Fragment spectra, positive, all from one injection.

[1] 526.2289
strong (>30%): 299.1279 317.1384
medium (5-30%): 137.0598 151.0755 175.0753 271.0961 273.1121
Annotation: Tentatively 4,7'-Epoxy-3'-methoxy-4',5,9,9'-lignanetetrol 9'-glucoside, COc1cc(C2Oc3c(O)cc(CCCO)cc3C2COC2OC(CO)C(O)C(O)C2O)ccc1O or a related isomer (C25H32O11, [M+NH4]+). Class: 2-arylbenzofuran flavonoids. tR 213 s.
Fragment ions: 317.1384: C18H21O5+; 299.1279: C18H19O4+; 273.1121: C16H17O4+; 271.0961: C16H15O4+; 175.0753: C11H11O2+; 151.0755: C9H11O2+; 137.0598: C8H9O2+
Possible structures for C25H32O11 [M+NH4]+ (probability): 4,7'-Epoxy-3'-methoxy-4',5,9,9'-lignanetetrol 9'-glucoside, COc1cc(C2Oc3c(O)cc(CCCO)cc3C2COC2OC(CO)C(O)C(O)C2O)ccc1O (0.28); Massonianoside D, COc1cc(C2Oc3c(O)cc(CCCO)cc3C2CO)ccc1OC1OC(CO)C(O)C(O)C1O (0.04); other (0.68)

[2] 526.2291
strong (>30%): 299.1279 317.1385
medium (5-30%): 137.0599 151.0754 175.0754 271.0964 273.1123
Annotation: Tentatively 4,7'-Epoxy-3'-methoxy-4',5,9,9'-lignanetetrol 9'-glucoside, COc1cc(C2Oc3c(O)cc(CCCO)cc3C2COC2OC(CO)C(O)C(O)C2O)ccc1O or a related isomer (C25H32O11, [M+NH4]+). Class: 2-arylbenzofuran flavonoids. tR 211 s.
Fragment ions: 317.1385: C18H21O5+; 299.1279: C18H19O4+; 273.1123: C16H17O4+; 271.0964: C16H15O4+; 175.0754: C11H11O2+; 151.0754: C9H11O2+; 137.0599: C8H9O2+
Possible structures for C25H32O11 [M+NH4]+ (probability): 4,7'-Epoxy-3'-methoxy-4',5,9,9'-lignanetetrol 9'-glucoside, COc1cc(C2Oc3c(O)cc(CCCO)cc3C2COC2OC(CO)C(O)C(O)C2O)ccc1O (0.28); Massonianoside D, COc1cc(C2Oc3c(O)cc(CCCO)cc3C2CO)ccc1OC1OC(CO)C(O)C(O)C1O (0.04); other (0.68)

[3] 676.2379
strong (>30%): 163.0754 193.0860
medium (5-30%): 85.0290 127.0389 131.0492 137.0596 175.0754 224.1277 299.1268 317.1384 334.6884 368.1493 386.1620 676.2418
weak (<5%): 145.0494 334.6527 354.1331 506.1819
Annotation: Composition C36H38NO12+; not identified further. This scan alone may not settle the call. tR 214 s.
Fragment ions: 676.2418: precursor; 506.1819: C28H28NO8+; 386.1620: C21H24NO6+; 368.1493: C21H22NO5+; 354.1331: C20H20NO5+; 317.1384: C18H21O5+; 299.1268: C18H19O4+; 224.1277: C12H18NO3+; 193.0860: C11H13O3+; 175.0754: C11H11O2+; 163.0754: C10H11O2+; 145.0494: C6H9O4+; 137.0596: C8H9O2+; 131.0492: C9H7O+; 127.0389: C6H7O3+; 85.0290: C4H5O2+

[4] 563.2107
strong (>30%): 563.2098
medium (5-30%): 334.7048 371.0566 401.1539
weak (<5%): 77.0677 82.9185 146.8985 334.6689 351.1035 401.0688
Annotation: Best ion formula, uncertain: C26H36NaO12+. This scan alone may not settle the call. tR 212 s.

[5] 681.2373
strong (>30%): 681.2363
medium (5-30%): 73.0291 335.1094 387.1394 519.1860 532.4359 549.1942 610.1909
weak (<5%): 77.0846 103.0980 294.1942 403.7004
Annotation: C30H42NaO16+; most likely C30H42O16 as [M+Na]+. No structure assigned. tR 215 s.
Fragment ions: 681.2363: precursor; 549.1942: C25H34NaO12+; 335.1094: C15H20NaO7+; 294.1942: C19H27NaO+•; 73.0291: C3H5O2+

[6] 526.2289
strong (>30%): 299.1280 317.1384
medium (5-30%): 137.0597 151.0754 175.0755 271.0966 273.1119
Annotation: Tentatively 4,7'-Epoxy-3'-methoxy-4',5,9,9'-lignanetetrol 9'-glucoside, COc1cc(C2Oc3c(O)cc(CCCO)cc3C2COC2OC(CO)C(O)C(O)C2O)ccc1O or a related isomer (C25H32O11, [M+NH4]+). Class: 2-arylbenzofuran flavonoids. tR 215 s.
Fragment ions: 317.1384: C18H21O5+; 299.1280: C18H19O4+; 273.1119: C16H17O4+; 271.0966: C16H15O4+; 175.0755: C11H11O2+; 151.0754: C9H11O2+; 137.0597: C8H9O2+
Possible structures for C25H32O11 [M+NH4]+ (probability): 4,7'-Epoxy-3'-methoxy-4',5,9,9'-lignanetetrol 9'-glucoside, COc1cc(C2Oc3c(O)cc(CCCO)cc3C2COC2OC(CO)C(O)C(O)C2O)ccc1O (0.28); Massonianoside D, COc1cc(C2Oc3c(O)cc(CCCO)cc3C2CO)ccc1OC1OC(CO)C(O)C(O)C1O (0.04); other (0.68)

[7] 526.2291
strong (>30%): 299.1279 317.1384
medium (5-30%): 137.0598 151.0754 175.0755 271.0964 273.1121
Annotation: Tentatively 4,7'-Epoxy-3'-methoxy-4',5,9,9'-lignanetetrol 9'-glucoside, COc1cc(C2Oc3c(O)cc(CCCO)cc3C2COC2OC(CO)C(O)C(O)C2O)ccc1O or a related isomer (C25H32O11, [M+NH4]+). Class: 2-arylbenzofuran flavonoids. tR 209 s.
Fragment ions: 317.1384: C18H21O5+; 299.1279: C18H19O4+; 273.1121: C16H17O4+; 271.0964: C16H15O4+; 175.0755: C11H11O2+; 151.0754: C9H11O2+; 137.0598: C8H9O2+
Possible structures for C25H32O11 [M+NH4]+ (probability): 4,7'-Epoxy-3'-methoxy-4',5,9,9'-lignanetetrol 9'-glucoside, COc1cc(C2Oc3c(O)cc(CCCO)cc3C2COC2OC(CO)C(O)C(O)C2O)ccc1O (0.28); Massonianoside D, COc1cc(C2Oc3c(O)cc(CCCO)cc3C2CO)ccc1OC1OC(CO)C(O)C(O)C1O (0.04); other (0.68)

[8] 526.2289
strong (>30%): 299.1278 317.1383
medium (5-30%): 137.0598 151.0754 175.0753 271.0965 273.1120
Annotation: Tentatively 4,7'-Epoxy-3'-methoxy-4',5,9,9'-lignanetetrol 9'-glucoside, COc1cc(C2Oc3c(O)cc(CCCO)cc3C2COC2OC(CO)C(O)C(O)C2O)ccc1O or a related isomer (C25H32O11, [M+NH4]+). Class: 2-arylbenzofuran flavonoids. tR 210 s.
Fragment ions: 317.1383: C18H21O5+; 299.1278: C18H19O4+; 273.1120: C16H17O4+; 271.0965: C16H15O4+; 175.0753: C11H11O2+; 151.0754: C9H11O2+; 137.0598: C8H9O2+
Possible structures for C25H32O11 [M+NH4]+ (probability): 4,7'-Epoxy-3'-methoxy-4',5,9,9'-lignanetetrol 9'-glucoside, COc1cc(C2Oc3c(O)cc(CCCO)cc3C2COC2OC(CO)C(O)C(O)C2O)ccc1O (0.28); Massonianoside D, COc1cc(C2Oc3c(O)cc(CCCO)cc3C2CO)ccc1OC1OC(CO)C(O)C(O)C1O (0.04); other (0.68)

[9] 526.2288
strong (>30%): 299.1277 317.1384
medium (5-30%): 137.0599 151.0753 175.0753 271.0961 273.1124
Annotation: Tentatively 4,7'-Epoxy-3'-methoxy-4',5,9,9'-lignanetetrol 9'-glucoside, COc1cc(C2Oc3c(O)cc(CCCO)cc3C2COC2OC(CO)C(O)C(O)C2O)ccc1O or a related isomer (C25H32O11, [M+NH4]+). tR 218 s.
Fragment ions: 317.1384: C18H21O5+; 299.1277: C18H19O4+; 273.1124: C16H17O4+; 271.0961: C16H15O4+; 175.0753: C11H11O2+; 151.0753: C9H11O2+; 137.0599: C8H9O2+
Possible structures for C25H32O11 [M+NH4]+ (probability): 4,7'-Epoxy-3'-methoxy-4',5,9,9'-lignanetetrol 9'-glucoside, COc1cc(C2Oc3c(O)cc(CCCO)cc3C2COC2OC(CO)C(O)C(O)C2O)ccc1O (0.28); Massonianoside D, COc1cc(C2Oc3c(O)cc(CCCO)cc3C2CO)ccc1OC1OC(CO)C(O)C(O)C1O (0.04); other (0.68)

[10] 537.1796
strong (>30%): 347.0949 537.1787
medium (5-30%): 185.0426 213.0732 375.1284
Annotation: C20H34NaO15+; most likely C20H34O15 as [M+Na]+. No structure assigned. tR 216 s.
Fragment ions: 537.1787: precursor; 347.0949: C12H20NaO10+; 213.0732: C8H14NaO5+; 185.0426: C6H10NaO5+

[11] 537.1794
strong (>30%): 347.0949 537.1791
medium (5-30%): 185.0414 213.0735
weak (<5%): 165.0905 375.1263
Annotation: C20H34NaO15+; most likely C20H34O15 as [M+Na]+. No structure assigned. tR 217 s.
Fragment ions: 537.1791: precursor; 375.1263: C14H24NaO10+; 347.0949: C12H20NaO10+; 213.0735: C8H14NaO5+; 185.0414: C6H10NaO5+; 165.0905: C10H13O2+

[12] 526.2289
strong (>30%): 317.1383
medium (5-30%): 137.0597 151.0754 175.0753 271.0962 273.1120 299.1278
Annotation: Tentatively 4,7'-Epoxy-3'-methoxy-4',5,9,9'-lignanetetrol 9'-glucoside, COc1cc(C2Oc3c(O)cc(CCCO)cc3C2COC2OC(CO)C(O)C(O)C2O)ccc1O or a related isomer (C25H32O11, [M+NH4]+). Class: 2-arylbenzofuran flavonoids. tR 212 s.
Fragment ions: 317.1383: C18H21O5+; 299.1278: C18H19O4+; 273.1120: C16H17O4+; 271.0962: C16H15O4+; 175.0753: C11H11O2+; 151.0754: C9H11O2+; 137.0597: C8H9O2+
Possible structures for C25H32O11 [M+NH4]+ (probability): 4,7'-Epoxy-3'-methoxy-4',5,9,9'-lignanetetrol 9'-glucoside, COc1cc(C2Oc3c(O)cc(CCCO)cc3C2COC2OC(CO)C(O)C(O)C2O)ccc1O (0.28); Massonianoside D, COc1cc(C2Oc3c(O)cc(CCCO)cc3C2CO)ccc1OC1OC(CO)C(O)C(O)C1O (0.04); other (0.68)

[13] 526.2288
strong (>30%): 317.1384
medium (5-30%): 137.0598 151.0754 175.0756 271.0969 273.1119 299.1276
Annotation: Tentatively 4,7'-Epoxy-3'-methoxy-4',5,9,9'-lignanetetrol 9'-glucoside, COc1cc(C2Oc3c(O)cc(CCCO)cc3C2COC2OC(CO)C(O)C(O)C2O)ccc1O or a related isomer (C25H32O11, [M+NH4]+). tR 217 s.
Fragment ions: 317.1384: C18H21O5+; 299.1276: C18H19O4+; 273.1119: C16H17O4+; 271.0969: C16H15O4+; 175.0756: C11H11O2+; 151.0754: C9H11O2+; 137.0598: C8H9O2+
Possible structures for C25H32O11 [M+NH4]+ (probability): 4,7'-Epoxy-3'-methoxy-4',5,9,9'-lignanetetrol 9'-glucoside, COc1cc(C2Oc3c(O)cc(CCCO)cc3C2COC2OC(CO)C(O)C(O)C2O)ccc1O (0.28); Massonianoside D, COc1cc(C2Oc3c(O)cc(CCCO)cc3C2CO)ccc1OC1OC(CO)C(O)C(O)C1O (0.04); other (0.68)

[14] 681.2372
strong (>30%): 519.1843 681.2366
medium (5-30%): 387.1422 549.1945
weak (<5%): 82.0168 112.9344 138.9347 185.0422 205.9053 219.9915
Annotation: C30H42NaO16+; most likely C30H42O16 as [M+Na]+. No structure assigned. tR 214 s.
Fragment ions: 681.2366: precursor; 549.1945: C25H34NaO12+; 519.1843: C24H32NaO11+; 185.0422: C6H10NaO5+

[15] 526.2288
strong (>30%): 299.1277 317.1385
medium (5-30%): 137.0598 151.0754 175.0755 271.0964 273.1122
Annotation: Tentatively 4,7'-Epoxy-3'-methoxy-4',5,9,9'-lignanetetrol 9'-glucoside, COc1cc(C2Oc3c(O)cc(CCCO)cc3C2COC2OC(CO)C(O)C(O)C2O)ccc1O or a related isomer (C25H32O11, [M+NH4]+). Class: 2-arylbenzofuran flavonoids. tR 214 s.
Fragment ions: 317.1385: C18H21O5+; 299.1277: C18H19O4+; 273.1122: C16H17O4+; 271.0964: C16H15O4+; 175.0755: C11H11O2+; 151.0754: C9H11O2+; 137.0598: C8H9O2+
Possible structures for C25H32O11 [M+NH4]+ (probability): 4,7'-Epoxy-3'-methoxy-4',5,9,9'-lignanetetrol 9'-glucoside, COc1cc(C2Oc3c(O)cc(CCCO)cc3C2COC2OC(CO)C(O)C(O)C2O)ccc1O (0.28); Massonianoside D, COc1cc(C2Oc3c(O)cc(CCCO)cc3C2CO)ccc1OC1OC(CO)C(O)C(O)C1O (0.04); other (0.68)

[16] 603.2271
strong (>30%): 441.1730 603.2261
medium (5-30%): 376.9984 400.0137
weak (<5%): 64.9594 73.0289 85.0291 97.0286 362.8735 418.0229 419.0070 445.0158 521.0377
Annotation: Precursor loses C6H10O5 to 441.1730. Small ions: 97.0286 C5H5O2+, 85.0291 C4H5O2+, 73.0289 C3H5O2+. No formula scored well. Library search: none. tR 211 s.

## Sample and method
Organism: Pinus banksiana
Acquired on: Orbitrap Fusion
Study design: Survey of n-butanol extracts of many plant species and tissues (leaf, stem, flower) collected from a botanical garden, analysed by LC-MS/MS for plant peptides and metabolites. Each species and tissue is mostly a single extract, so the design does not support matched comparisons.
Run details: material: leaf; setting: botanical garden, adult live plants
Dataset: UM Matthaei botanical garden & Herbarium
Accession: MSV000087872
